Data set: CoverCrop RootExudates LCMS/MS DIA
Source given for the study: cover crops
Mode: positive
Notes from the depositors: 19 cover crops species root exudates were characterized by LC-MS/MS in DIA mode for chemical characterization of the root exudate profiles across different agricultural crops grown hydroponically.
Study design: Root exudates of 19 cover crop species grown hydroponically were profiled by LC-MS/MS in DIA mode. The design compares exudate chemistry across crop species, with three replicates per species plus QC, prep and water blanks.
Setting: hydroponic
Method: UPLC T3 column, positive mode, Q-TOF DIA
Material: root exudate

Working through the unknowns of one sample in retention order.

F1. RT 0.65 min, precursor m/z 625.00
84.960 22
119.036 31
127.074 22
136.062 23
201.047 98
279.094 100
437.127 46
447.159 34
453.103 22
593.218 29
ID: Likely inorganic or metal-containing ion. A better scan would help confirm this. Estimated probability 0.78.

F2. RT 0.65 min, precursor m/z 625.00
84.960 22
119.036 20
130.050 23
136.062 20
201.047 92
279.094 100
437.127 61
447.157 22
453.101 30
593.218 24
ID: Likely inorganic or metal-containing ion. A better scan would help confirm this. Estimated probability 0.78.

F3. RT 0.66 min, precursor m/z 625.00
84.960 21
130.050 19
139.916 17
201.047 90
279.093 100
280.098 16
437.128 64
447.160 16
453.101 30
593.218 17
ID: Likely inorganic or metal-containing ion. A better scan would help confirm this. Estimated probability 0.78.

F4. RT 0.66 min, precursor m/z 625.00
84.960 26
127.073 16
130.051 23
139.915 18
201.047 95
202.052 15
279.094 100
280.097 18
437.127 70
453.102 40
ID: Likely inorganic or metal-containing ion. A better scan would help confirm this. Estimated probability 0.78.

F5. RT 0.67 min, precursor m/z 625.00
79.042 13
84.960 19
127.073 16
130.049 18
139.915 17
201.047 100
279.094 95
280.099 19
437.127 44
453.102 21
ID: Likely inorganic or metal-containing ion. A better scan would help confirm this. Estimated probability 0.78.

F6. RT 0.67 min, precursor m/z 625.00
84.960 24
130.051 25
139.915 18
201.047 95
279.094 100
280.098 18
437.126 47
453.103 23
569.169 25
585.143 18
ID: Likely inorganic or metal-containing ion. A better scan would help confirm this. Estimated probability 0.78.

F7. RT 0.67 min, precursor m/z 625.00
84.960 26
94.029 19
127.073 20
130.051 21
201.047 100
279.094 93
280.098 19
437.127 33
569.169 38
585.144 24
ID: Likely inorganic or metal-containing ion. A better scan would help confirm this. Estimated probability 0.78.

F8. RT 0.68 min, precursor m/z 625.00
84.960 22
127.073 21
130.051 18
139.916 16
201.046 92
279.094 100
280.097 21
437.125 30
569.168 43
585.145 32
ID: Likely inorganic or metal-containing ion. A better scan would help confirm this. Estimated probability 0.78.

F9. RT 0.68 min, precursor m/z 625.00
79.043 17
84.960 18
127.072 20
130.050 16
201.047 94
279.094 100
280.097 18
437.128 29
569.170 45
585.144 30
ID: Likely inorganic or metal-containing ion. A better scan would help confirm this. Estimated probability 0.78.

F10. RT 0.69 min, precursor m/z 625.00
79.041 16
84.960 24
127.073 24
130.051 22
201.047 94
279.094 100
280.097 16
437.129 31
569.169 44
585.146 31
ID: Likely inorganic or metal-containing ion. A better scan would help confirm this. Estimated probability 0.78.

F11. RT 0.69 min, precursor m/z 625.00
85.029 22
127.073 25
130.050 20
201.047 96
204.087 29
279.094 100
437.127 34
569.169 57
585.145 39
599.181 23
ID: Likely inorganic or metal-containing ion. A better scan would help confirm this. Estimated probability 0.78.

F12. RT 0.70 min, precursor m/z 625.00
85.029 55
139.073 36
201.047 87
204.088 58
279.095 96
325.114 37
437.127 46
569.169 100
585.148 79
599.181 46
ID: Likely inorganic or metal-containing ion. A better scan would help confirm this. Estimated probability 0.78.

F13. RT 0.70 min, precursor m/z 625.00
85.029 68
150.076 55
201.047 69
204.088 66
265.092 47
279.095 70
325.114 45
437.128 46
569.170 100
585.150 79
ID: Likely inorganic or metal-containing ion. A better scan would help confirm this. Estimated probability 0.78.

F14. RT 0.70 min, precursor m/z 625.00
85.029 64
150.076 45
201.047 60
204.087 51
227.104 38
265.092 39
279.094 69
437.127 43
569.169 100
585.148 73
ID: Likely inorganic or metal-containing ion. A better scan would help confirm this. Estimated probability 0.78.

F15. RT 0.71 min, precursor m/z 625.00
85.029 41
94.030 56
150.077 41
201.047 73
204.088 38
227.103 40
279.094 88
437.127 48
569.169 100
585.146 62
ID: Likely inorganic or metal-containing ion. A better scan would help confirm this. Estimated probability 0.78.

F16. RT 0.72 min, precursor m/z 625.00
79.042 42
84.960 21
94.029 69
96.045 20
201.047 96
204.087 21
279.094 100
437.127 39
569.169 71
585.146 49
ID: Likely inorganic or metal-containing ion. A better scan would help confirm this. Estimated probability 0.78.

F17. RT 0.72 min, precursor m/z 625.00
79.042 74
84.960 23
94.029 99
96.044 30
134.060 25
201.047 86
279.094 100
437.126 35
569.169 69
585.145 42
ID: Likely inorganic or metal-containing ion. A better scan would help confirm this. Estimated probability 0.78.

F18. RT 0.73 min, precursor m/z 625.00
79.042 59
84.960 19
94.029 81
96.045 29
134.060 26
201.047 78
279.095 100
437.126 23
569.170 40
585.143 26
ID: Likely inorganic or metal-containing ion. A better scan would help confirm this. Estimated probability 0.78.

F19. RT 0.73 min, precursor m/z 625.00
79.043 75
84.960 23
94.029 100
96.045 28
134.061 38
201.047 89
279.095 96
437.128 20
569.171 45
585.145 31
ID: Likely inorganic or metal-containing ion. A better scan would help confirm this. Estimated probability 0.78.

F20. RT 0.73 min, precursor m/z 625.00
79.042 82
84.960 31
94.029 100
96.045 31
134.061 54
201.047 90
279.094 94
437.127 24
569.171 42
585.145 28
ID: Likely inorganic or metal-containing ion. A better scan would help confirm this. Estimated probability 0.78.

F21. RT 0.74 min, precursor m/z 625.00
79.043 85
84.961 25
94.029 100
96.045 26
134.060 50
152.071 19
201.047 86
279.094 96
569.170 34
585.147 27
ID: Likely inorganic or metal-containing ion. A better scan would help confirm this. Estimated probability 0.78.

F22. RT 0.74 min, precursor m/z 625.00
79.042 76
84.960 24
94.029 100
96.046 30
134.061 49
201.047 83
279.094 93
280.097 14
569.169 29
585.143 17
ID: Likely inorganic or metal-containing ion. A better scan would help confirm this. Estimated probability 0.78.

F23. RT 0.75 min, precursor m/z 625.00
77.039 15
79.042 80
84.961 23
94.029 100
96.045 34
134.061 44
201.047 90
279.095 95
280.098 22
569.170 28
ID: Likely inorganic or metal-containing ion. A better scan would help confirm this. Estimated probability 0.78.

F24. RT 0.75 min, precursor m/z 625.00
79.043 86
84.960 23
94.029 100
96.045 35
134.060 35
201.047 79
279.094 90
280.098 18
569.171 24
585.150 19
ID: Likely inorganic or metal-containing ion. A better scan would help confirm this. Estimated probability 0.78.

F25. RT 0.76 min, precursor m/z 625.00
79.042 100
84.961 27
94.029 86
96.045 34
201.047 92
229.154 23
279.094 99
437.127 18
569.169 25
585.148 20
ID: Likely inorganic or metal-containing ion. A better scan would help confirm this. Estimated probability 0.78.

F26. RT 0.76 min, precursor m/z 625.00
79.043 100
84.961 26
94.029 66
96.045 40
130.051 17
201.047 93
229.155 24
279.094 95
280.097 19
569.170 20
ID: Likely inorganic or metal-containing ion. A better scan would help confirm this. Estimated probability 0.78.

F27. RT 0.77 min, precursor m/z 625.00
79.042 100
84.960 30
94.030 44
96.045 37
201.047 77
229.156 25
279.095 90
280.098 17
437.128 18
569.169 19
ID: Likely inorganic or metal-containing ion. A better scan would help confirm this. Estimated probability 0.78.

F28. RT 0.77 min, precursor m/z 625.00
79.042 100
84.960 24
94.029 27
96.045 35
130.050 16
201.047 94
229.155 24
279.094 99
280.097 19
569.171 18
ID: Likely inorganic or metal-containing ion. A better scan would help confirm this. Estimated probability 0.78.

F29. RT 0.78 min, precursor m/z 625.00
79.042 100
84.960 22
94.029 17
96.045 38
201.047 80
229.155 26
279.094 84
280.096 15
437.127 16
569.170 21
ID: Likely inorganic or metal-containing ion. A better scan would help confirm this. Estimated probability 0.78.

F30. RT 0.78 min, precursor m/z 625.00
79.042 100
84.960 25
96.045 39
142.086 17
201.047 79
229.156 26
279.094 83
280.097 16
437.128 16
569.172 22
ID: Likely inorganic or metal-containing ion. A better scan would help confirm this. Estimated probability 0.78.

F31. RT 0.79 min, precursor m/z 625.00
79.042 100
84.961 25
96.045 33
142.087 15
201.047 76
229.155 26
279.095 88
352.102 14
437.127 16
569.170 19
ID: Likely inorganic or metal-containing ion. A better scan would help confirm this. Estimated probability 0.78.

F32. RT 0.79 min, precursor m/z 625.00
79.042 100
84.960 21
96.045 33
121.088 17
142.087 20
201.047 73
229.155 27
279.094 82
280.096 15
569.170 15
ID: Likely inorganic or metal-containing ion. A better scan would help confirm this. Estimated probability 0.78.

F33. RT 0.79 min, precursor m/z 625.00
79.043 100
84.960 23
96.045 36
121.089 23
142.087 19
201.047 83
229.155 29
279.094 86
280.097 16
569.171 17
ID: Likely inorganic or metal-containing ion. A better scan would help confirm this. Estimated probability 0.78.

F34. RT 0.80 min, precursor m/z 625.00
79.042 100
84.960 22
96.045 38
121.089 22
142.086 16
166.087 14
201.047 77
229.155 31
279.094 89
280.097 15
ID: Likely inorganic or metal-containing ion. A better scan would help confirm this. Estimated probability 0.78.
